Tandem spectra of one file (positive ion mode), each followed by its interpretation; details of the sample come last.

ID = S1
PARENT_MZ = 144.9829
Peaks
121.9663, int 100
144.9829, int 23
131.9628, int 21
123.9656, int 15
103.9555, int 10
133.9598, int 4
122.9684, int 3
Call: Reads as inorganic or metal-containing ion. This scan alone may not settle the call. Confidence 0.66. RT = 598 s

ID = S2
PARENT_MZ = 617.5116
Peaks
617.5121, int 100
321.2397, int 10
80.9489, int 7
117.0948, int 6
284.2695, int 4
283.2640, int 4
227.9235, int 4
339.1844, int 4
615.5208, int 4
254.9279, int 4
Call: Best ion formula, uncertain: C37H70NaO5+. Another ion of the same compound would help confirm this. RT = 599 s

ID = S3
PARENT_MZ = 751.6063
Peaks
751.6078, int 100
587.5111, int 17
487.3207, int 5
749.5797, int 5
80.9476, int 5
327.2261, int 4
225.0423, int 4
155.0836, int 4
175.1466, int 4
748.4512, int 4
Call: Unassigned. RT = 597 s

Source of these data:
Sample origin: Homo sapiens
Instrument: maXis
Study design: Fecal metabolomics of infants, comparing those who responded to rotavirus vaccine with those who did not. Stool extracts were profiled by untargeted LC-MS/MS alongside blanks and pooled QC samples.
Sample metadata: material: stool; extract: 90% ethanol; treatment: antibiotic use: <1 week; cesarean delivery: No; clinical group: rotavirus vaccine responder
Study: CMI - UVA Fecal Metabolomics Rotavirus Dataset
Tags: CMI, GNPS, Fecal, Metabolomics
